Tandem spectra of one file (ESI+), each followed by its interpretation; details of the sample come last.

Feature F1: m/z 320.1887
- 134.057 | 5
- 142.158 | 25 C9H20N+
- 146.094 | 5
- 165.107 | 5
- 167.024 | 5
- 179.035 | 14
- 180.024 | 5
- 187.100 | 5
- 188.120 | 5 C10H19ClN+
- 191.040 | 19
- 193.033 | 5
- 205.060 | 5
- 214.090 | 5
- 218.101 | 5
- 227.118 | 5
- 247.099 | 100 C14H16ClN2+
- 248.104 | 13
- 249.093 | 35
- 250.141 | 5
- 262.090 | 5
- 263.066 | 6
- 284.147 | 5
Result: [M+H]+ of C18H26ClN3: Chloroquine, CCN(CC)CCCC(C)Nc1ccnc2cc(Cl)ccc12. Likely class: Quinolines and derivatives. A better scan would help confirm this. Observed at 3.1 min.
Structure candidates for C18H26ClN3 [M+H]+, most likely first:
  0.92 Chloroquine, CCN(CC)CCCC(C)Nc1ccnc2cc(Cl)ccc12
  0.08 none of these

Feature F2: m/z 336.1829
- 114.126 | 10 C7H16N+
- 135.115 | 6 C10H15+
- 140.074 | 6
- 140.138 | 8
- 142.155 | 37
- 168.073 | 6
- 172.066 | 8
- 173.064 | 6
- 192.063 | 6
- 195.033 | 23
- 196.034 | 6
- 203.138 | 6
- 207.032 | 38 C10H8ClN2O+
- 209.018 | 9
- 210.118 | 8
- 242.090 | 5
- 256.113 | 7
- 260.052 | 6
- 263.092 | 100 C14H16ClN2O+
- 264.099 | 13
- 265.091 | 31
- 302.142 | 6 C17H21ClN3+
Result: Likely formula C18H26ClN3O ([M+H]+, ion C18H27ClN3O+). Observed at 3.3 min.
Structure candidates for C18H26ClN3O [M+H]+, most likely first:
  0.06 CCN(CC)CCCC(C)Nc1ccnc2cc(Cl)cc(O)c12 (in silico)
  0.06 CCN(CC)CCCC(C)Nc1ccnc2cc(O)cc(Cl)c12 (in silico)
  0.04 CCN(CC)CCCC(C)Nc1ccnc2c(O)ccc(Cl)c12 (in silico)
  0.84 none of these

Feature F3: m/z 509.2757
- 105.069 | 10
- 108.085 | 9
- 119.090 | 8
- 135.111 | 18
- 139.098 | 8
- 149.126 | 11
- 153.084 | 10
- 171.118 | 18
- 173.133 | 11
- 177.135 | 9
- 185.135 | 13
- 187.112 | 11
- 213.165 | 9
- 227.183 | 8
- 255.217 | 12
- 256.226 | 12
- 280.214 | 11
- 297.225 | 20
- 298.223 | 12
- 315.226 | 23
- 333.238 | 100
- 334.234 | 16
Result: By mass alone: 105.069 C8H9+. No formula scored well. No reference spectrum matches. Observed at 3.6 min.

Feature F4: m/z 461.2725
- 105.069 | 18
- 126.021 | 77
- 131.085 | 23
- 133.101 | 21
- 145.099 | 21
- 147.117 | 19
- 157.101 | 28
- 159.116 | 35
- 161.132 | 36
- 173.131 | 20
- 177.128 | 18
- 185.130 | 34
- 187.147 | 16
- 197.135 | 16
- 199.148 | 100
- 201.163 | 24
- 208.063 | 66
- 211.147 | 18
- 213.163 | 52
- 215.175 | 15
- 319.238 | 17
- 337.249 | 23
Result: By mass alone: 173.131 C13H17+, 161.132 C12H17+, 159.116 C12H15+, 157.101 C12H13+, 147.117 C11H15+, 133.101 C10H13+, 131.085 C10H11+, 105.069 C8H9+. No formula scored well. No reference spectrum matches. Observed at 4.5 min.

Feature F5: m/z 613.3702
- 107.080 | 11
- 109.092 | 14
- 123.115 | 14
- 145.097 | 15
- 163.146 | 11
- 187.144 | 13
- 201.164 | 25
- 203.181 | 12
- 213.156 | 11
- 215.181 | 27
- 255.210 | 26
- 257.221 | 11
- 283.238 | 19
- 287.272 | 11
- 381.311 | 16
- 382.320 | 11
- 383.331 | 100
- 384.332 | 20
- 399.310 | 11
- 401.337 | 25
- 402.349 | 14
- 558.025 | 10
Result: By mass alone: 107.080 C3H11N2O2+. No formula scored well. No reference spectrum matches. Observed at 5.2 min.

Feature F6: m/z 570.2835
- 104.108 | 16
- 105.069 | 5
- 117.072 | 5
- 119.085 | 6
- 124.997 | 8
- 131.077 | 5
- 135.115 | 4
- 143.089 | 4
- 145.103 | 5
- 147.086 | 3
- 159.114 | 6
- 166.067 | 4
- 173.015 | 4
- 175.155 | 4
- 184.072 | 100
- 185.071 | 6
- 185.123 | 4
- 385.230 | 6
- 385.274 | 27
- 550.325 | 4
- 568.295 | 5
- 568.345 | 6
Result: By mass alone: 119.085 C9H11+, 105.069 C8H9+. No formula scored well. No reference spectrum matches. Observed at 5.8 min.

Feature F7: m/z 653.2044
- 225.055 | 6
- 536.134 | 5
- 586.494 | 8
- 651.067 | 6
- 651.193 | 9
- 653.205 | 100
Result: Best ion formula, uncertain: C30H37O16+. Observed at 9.4 min.

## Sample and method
Source given for the study: animalia
Acquired on: maXis
Preparation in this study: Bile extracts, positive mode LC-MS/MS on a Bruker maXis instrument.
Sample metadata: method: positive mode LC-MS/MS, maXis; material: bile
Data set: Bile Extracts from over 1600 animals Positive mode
